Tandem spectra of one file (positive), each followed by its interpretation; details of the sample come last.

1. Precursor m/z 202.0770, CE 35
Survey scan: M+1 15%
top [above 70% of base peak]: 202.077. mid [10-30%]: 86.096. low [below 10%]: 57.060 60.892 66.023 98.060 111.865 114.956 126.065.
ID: Formula: undetermined. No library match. Eluted at 453 s.

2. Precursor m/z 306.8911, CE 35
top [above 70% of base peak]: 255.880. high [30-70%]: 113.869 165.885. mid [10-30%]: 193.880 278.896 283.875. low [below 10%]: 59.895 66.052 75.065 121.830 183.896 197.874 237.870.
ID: Reads as inorganic or metal-containing ion. Eluted at 455 s.

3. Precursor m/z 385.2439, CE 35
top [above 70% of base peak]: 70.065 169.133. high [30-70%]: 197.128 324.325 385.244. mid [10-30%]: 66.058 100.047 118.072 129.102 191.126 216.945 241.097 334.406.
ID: Assigned ions: 169.133 C9H17N2O+, 70.065 C4H8N+. Best ion formula, uncertain: C18H33N4O5+. Eluted at 447 s.

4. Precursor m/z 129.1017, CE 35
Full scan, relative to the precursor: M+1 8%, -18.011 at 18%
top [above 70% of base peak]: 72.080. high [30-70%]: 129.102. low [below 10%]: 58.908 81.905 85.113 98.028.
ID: Likely formula C6H12N2O ([M+H]+, ion C6H13N2O+). Eluted at 448 s.

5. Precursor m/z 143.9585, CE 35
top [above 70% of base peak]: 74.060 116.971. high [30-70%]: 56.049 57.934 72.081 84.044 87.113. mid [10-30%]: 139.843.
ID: Reads as inorganic or metal-containing ion. This scan alone may not settle the call. The spectrum may be mixed. Eluted at 451 s.

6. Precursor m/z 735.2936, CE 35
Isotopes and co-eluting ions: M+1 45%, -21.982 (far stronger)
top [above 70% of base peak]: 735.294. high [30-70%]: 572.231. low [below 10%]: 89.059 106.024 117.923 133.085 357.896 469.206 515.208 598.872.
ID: Main product ions: 133.085 C6H13O3+, 89.059 C4H9O2+. Best ion formula, uncertain: C34H44N6NaO11+. Eluted at 454 s.

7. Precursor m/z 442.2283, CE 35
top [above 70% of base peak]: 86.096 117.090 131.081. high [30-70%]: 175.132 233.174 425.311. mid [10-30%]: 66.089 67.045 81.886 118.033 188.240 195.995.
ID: Formula: undetermined. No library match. The spectrum may be mixed. Eluted at 456 s.

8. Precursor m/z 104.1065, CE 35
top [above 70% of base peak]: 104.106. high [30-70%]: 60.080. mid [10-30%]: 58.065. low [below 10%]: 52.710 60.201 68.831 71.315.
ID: Losses from the precursor: C2H6O to 58.065. [M]+ of C5H14NO; best candidate, uncertain: Choline, C[N+](C)(C)CCO. Eluted at 453 s.
Candidates for C5H14NO [M]+, with the chance of each: Choline, C[N+](C)(C)CCO 0.58 | none of these 0.42

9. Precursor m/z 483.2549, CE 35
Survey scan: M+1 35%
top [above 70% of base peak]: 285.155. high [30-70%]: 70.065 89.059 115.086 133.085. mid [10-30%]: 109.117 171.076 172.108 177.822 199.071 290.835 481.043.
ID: Formula: undetermined. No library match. Eluted at 450 s.

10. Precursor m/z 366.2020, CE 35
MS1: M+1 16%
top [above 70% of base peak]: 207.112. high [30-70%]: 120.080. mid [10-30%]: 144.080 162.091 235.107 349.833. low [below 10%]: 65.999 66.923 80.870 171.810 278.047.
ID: Main product ions: 207.112 C11H15N2O2+, 144.080 C10H10N+, 120.080 C8H10N+. [M+H]+ of C18H27N3O5; a weak lead is Ser-Phe-Leu, CC(C)CC(NC(=O)C(Cc1ccccc1)NC(=O)C(N)CO)C(=O)O or something close to it. Eluted at 445 s.
Candidates for C18H27N3O5 [M+H]+, with the chance of each: Ser-Phe-Ile, CCC(C)C(NC(=O)C(Cc1ccccc1)NC(=O)C(N)CO)C(=O)O 0.06 | Ser-Phe-Leu, CC(C)CC(NC(=O)C(Cc1ccccc1)NC(=O)C(N)CO)C(=O)O 0.06 | none of these 0.88

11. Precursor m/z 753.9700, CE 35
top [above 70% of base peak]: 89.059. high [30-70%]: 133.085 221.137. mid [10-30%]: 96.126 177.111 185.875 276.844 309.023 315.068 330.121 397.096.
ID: Formula: undetermined. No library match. The spectrum may be mixed. Eluted at 452 s.

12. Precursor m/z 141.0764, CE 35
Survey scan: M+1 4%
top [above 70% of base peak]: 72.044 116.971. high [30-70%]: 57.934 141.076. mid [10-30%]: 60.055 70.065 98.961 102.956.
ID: Assigned ions: 72.044 C3H6NO+, 70.065 C4H8N+. Best ion formula, uncertain: C5H9N4O+. Eluted at 442 s.

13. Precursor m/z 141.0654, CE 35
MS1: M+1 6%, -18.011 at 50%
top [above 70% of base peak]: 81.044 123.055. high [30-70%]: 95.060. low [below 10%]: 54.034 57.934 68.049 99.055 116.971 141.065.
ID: Losses from the precursor: H2O to 123.055, CH2O2 to 95.060, C2H4O2 to 81.044. [M+H]+ of C6H8N2O2; best candidate, uncertain: imidazole propionate, O=C(O)CCc1c[nH]cn1. Eluted at 451 s.
Candidates for C6H8N2O2 [M+H]+, with the chance of each: imidazole propionate, O=C(O)CCc1c[nH]cn1 0.53 | 2-(1,2-dihydropyrazin-2-yl)acetic acid, O=C(O)CC1C=NC=CN1 0.05 | none of these 0.42

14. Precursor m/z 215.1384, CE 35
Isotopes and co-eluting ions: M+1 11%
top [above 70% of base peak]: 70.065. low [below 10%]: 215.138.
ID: Best ion formula, uncertain: C10H19N2O3+. Eluted at 453 s.
Candidates for C10H18N2O3 [M+H]+, with the chance of each: H-Pro-Val-OH, CC(C)C(NC(=O)C1CCCN1)C(=O)O 0.25 | none of these 0.75

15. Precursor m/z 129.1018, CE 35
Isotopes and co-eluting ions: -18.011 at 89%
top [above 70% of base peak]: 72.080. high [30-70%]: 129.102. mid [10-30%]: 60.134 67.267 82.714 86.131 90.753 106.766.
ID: Likely formula C6H12N2O ([M+H]+, ion C6H13N2O+). This scan alone may not settle the call. Eluted at 451 s.
Candidates for C6H12N2O [M+H]+, with the chance of each: 2-amino-1-pyrrolidin-1-ylethanone, NCC(=O)N1CCCC1 0.29 | none of these 0.71

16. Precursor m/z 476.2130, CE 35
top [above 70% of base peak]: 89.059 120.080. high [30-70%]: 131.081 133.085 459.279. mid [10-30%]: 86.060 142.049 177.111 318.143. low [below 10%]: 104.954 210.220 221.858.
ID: Fragment formulas: 120.080 C8H10N+, 89.059 C4H9O2+. Best ion formula, uncertain: C22H30N5O7+. The spectrum may be mixed. Eluted at 446 s.

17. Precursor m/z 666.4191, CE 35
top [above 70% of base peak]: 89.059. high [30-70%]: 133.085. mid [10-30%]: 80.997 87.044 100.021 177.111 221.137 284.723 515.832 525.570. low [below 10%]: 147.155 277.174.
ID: Ranked ion formulas (unconfirmed): C36H60NO10+ (score 0.58, explains 63%). The first would be C36H56O10 as [M+NH4]+. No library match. The spectrum may be mixed. Eluted at 449 s.

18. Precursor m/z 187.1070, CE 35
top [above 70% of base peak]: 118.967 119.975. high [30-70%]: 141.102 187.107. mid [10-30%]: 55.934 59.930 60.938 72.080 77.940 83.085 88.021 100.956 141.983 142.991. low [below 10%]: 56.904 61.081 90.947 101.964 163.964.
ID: Losses from the precursor: CH2O2 to 141.102. Best ion formula, uncertain: C8H15N2O3+. This spectrum alone may not be enough to confirm it. Much of the strong signal is not assigned to this ion. The spectrum may be mixed. Eluted at 445 s.

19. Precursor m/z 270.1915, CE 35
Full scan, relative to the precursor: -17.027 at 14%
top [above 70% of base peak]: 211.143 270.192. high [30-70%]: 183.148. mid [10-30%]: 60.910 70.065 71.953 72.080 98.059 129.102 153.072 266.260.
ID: Likely formula C12H23N5O2 ([M+H]+, ion C12H24N5O2+). Class: Carboxylic acids and derivatives. Eluted at 451 s.
Candidates for C12H23N5O2 [M+H]+, with the chance of each: cyclo(L-Leu-Arg), CC(C)CC1NC(=O)C(CCCNC(=N)N)NC1=O 0.12 | CC(C)C1NC(=O)C(CCCNC(=N)N)N(C)C1=O (in silico) 0.04 | none of these 0.84

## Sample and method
Source: Homo sapiens
Mass spectrometer: Obitrap ID-X Tribrid
Decomposition stage: Fresh
Material: tibial bone
Clinical group: deceased body donor
Method: HILIC, positive ESI, metabolomics
Time: 2-10 days (fresh, pre-placement)
Data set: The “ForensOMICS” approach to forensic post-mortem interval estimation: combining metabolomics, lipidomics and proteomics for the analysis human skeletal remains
